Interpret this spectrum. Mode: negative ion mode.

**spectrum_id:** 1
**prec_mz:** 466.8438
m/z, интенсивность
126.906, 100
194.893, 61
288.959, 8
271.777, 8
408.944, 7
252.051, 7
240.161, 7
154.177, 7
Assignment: Reads as inorganic or metal-containing ion. Estimated probability 0.65. RT = 4.9 min CE 37.

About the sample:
Species: Mus musculus
Instrument: Thermo Q Exactive Plus Orbitrap
Time: 60 min after glutamine
Treatment: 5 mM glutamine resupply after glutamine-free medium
Genotype: wild type
Material: primary hepatocytes
This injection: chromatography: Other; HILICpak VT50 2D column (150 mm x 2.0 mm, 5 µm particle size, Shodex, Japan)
Data set: GLS2KO vs WT mouse hepatocytes
